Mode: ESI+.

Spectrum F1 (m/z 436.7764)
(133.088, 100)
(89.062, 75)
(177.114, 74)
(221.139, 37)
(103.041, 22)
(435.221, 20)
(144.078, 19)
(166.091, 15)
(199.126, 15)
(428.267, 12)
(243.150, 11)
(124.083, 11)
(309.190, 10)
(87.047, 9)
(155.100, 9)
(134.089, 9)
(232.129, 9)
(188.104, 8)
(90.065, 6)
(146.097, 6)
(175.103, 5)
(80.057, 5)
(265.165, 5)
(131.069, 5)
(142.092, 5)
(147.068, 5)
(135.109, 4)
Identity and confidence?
By mass alone: 146.097 C10H12N+, 144.078 C5H10N3O2+. Elutes at 209 s.

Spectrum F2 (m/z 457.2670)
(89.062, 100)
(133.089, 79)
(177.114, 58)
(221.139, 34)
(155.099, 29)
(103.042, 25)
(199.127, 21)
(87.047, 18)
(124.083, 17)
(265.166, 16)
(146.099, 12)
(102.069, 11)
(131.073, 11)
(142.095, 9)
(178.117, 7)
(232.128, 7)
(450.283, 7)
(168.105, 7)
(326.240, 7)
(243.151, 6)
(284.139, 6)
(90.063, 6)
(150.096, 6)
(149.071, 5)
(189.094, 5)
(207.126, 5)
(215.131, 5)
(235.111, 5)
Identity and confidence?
Ion formula probably C20H41O11+. A better scan would help confirm this. Some main peaks are unassigned, so the spectrum may be mixed. Elutes at 212 s.

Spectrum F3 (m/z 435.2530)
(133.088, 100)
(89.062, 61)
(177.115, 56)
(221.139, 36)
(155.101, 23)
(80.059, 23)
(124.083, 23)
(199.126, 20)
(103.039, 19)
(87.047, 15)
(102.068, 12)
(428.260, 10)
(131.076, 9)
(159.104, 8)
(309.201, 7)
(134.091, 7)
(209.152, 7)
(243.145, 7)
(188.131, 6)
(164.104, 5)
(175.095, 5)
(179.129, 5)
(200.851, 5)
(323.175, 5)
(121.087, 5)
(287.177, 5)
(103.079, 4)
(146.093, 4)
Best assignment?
By mass alone: 103.039 C4H7O3+. Elutes at 209 s.

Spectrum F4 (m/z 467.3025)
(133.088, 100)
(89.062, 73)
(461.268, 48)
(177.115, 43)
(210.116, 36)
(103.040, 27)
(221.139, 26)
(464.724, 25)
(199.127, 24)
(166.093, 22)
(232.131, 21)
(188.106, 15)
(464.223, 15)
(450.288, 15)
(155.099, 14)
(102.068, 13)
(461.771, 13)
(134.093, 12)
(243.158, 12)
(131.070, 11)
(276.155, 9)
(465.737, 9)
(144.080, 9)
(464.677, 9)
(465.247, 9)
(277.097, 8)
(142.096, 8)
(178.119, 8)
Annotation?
Ion formula probably C26H43O7+. A better scan would help confirm this. Some main peaks are unassigned, so the spectrum may be mixed. Elutes at 211 s.

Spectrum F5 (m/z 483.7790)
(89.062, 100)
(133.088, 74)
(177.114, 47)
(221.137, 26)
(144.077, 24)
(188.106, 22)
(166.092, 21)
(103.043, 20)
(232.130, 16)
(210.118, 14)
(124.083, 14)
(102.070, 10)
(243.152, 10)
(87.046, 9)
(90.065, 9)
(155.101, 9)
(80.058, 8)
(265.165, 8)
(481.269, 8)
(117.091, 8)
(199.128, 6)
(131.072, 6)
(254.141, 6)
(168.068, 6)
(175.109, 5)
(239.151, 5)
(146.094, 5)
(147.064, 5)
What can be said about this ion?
By mass alone: 144.077 C5H10N3O2+, 131.072 C6H11O3+. Elutes at 214 s.

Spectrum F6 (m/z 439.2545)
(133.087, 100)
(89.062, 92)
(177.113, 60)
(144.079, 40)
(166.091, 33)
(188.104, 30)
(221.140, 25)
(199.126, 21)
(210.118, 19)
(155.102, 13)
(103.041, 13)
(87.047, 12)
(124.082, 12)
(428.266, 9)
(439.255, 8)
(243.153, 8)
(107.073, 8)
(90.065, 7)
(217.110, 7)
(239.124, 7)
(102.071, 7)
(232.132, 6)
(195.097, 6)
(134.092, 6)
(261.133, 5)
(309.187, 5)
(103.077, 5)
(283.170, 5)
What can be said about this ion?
By mass alone: 103.041 C4H7O3+. Elutes at 208 s.

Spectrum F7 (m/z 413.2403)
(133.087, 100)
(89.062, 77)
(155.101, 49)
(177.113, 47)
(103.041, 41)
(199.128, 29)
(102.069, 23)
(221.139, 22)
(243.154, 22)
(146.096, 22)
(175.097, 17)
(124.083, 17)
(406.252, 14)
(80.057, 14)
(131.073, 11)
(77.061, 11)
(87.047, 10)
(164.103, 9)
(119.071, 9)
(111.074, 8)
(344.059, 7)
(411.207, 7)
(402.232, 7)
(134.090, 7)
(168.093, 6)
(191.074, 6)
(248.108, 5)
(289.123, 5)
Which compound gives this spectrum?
Reads as magnesium adduct ion (MgC15H39N3O6S+). (p = 0.61). Elutes at 207 s.

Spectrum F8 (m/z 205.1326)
(205.132, 100) [C10H18N2NaO+ precursor]
(178.122, 55) [C9H17NNaO+ (loss of HCN)]
(180.046, 8)
(196.131, 7)
(148.092, 7)
(181.051, 5)
(194.044, 4)
(196.037, 4)
(164.964, 3)
(179.124, 3)
What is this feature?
Ion formula probably C10H18N2NaO+. A better scan would help confirm this. (p = 0.89). Elutes at 205 s.

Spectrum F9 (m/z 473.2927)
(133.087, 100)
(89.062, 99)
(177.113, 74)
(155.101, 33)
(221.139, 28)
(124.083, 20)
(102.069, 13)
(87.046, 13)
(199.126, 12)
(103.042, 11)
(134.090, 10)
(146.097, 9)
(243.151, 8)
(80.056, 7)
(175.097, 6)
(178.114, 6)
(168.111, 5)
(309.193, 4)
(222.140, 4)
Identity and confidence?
By mass alone: 146.097 C10H12N+. Elutes at 213 s.

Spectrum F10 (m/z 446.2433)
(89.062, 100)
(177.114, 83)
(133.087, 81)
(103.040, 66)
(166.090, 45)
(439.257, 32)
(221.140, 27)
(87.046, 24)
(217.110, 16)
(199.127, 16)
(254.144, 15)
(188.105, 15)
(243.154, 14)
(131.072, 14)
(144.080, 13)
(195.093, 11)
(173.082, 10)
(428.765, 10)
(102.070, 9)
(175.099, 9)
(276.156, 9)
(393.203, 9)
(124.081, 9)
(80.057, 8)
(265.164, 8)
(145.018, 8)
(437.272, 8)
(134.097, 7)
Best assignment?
Reads as magnesium adduct ion (MgC14H38N4O10+). (p = 0.69). Elutes at 210 s.

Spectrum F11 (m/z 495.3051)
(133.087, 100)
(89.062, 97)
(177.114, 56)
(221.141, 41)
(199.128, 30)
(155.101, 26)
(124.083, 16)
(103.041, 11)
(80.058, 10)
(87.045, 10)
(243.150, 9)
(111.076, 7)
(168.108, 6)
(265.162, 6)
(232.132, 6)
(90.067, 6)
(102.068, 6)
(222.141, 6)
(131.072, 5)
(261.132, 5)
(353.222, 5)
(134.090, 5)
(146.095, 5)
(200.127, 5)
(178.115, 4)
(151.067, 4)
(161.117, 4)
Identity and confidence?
By mass alone: 131.072 C6H11O3+, 103.041 C4H7O3+, 87.045 C4H7O2+. Elutes at 216 s.

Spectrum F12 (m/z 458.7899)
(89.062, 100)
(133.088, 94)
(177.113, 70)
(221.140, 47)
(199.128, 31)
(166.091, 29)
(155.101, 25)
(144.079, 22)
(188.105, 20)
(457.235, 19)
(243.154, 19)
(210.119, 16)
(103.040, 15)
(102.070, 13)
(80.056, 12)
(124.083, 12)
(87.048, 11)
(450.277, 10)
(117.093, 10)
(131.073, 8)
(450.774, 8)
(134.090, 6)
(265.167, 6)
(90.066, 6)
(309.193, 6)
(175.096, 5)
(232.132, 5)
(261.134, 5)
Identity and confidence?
By mass alone: 103.040 C4H7O3+. Elutes at 211 s.

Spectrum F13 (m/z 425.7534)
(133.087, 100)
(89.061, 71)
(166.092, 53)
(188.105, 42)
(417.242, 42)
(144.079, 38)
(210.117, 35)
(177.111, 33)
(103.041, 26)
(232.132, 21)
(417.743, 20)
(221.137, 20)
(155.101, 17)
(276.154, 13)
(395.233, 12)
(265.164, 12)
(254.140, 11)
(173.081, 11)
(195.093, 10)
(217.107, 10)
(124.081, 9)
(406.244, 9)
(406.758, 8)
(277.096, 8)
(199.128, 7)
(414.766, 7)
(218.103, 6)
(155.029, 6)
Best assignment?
By mass alone: 103.041 C4H7O3+, 89.061 C4H9O2+. Elutes at 206 s.

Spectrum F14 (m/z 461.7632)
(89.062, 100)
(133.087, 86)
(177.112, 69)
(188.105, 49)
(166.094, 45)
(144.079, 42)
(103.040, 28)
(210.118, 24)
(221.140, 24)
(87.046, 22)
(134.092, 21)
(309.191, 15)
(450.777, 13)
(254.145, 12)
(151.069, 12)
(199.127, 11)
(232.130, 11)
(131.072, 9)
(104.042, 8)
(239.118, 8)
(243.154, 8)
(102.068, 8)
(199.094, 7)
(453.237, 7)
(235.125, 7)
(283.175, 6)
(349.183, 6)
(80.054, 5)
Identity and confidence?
By mass alone: 131.072 C6H11O3+, 103.040 C4H7O3+. Elutes at 211 s.

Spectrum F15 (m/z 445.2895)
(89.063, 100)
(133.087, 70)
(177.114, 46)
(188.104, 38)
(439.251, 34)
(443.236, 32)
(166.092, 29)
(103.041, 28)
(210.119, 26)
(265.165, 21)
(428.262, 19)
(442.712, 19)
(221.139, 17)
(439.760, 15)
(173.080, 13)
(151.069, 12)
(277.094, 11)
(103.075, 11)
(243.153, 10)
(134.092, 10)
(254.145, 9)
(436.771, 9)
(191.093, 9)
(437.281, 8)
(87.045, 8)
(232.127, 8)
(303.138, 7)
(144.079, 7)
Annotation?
By mass alone: 87.045 C4H7O2+. Elutes at 209 s.

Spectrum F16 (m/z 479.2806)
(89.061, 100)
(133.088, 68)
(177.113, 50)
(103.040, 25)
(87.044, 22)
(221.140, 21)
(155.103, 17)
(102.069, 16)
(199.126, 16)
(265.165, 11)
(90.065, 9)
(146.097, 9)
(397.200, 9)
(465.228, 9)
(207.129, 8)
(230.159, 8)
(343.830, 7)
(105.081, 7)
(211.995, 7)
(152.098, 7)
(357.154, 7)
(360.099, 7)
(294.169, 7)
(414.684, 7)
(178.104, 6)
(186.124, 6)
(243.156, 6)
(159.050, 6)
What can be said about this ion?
By mass alone: 103.040 C4H7O3+, 87.044 C4H7O2+. Elutes at 215 s.

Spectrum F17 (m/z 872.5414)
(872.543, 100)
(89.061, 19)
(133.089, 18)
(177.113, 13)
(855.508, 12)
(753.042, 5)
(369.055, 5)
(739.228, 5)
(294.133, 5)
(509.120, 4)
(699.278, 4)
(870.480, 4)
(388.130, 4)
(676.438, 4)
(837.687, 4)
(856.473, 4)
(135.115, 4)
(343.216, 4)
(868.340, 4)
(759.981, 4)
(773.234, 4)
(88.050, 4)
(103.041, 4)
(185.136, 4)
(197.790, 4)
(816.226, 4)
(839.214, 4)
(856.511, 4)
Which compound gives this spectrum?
Ion formula probably C38H82NO20+. A better scan would help confirm this. Elutes at 209 s.

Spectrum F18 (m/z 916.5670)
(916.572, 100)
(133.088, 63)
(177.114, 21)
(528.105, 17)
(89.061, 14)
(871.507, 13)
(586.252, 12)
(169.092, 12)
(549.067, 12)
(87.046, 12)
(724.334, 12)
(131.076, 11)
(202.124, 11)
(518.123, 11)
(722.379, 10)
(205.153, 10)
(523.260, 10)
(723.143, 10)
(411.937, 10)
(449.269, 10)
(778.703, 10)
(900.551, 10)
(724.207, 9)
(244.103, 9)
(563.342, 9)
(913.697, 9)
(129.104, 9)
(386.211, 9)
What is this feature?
[M+NH4]+ of C40H82O21, probably OCCOCCOCCOCCOCCOCCOCCOCCOCCOCCOCCOCCOCCOCCOCCOCCOCCOCCOCCOCCO. Elutes at 212 s.

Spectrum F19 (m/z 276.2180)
(276.218, 100) [C14H30NO4+ precursor]
(118.088, 25) [C5H12NO2+]
(164.095, 12)
(165.097, 4)
(232.187, 3)
(186.192, 3)
(135.085, 2)
(180.093, 2)
(128.987, 2)
(99.079, 2)
(266.085, 2)
(116.074, 2)
(252.953, 2)
(121.059, 2)
(155.027, 2)
(178.075, 2)
(238.047, 1)
(114.105, 1)
(110.096, 1)
(206.986, 1)
(195.075, 1)
(264.078, 1)
What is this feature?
C14H30NO4+; most likely C14H29NO4 as [M+H]+. No structure assigned. A better scan would help confirm this. (p = 0.70). Elutes at 206 s.

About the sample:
Source: Homo sapiens
Mass spectrometer: maXis impact HD
Preparation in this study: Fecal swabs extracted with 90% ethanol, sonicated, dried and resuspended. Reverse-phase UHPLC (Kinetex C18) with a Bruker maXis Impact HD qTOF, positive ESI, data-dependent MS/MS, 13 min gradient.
Material: stool (fecal swab)
Extract: 90% ethanol-water
Method: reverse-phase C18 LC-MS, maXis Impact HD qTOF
Project: American Gut Phase 1 - Metabolomics
Tags: human, stool, fecal, metabolome
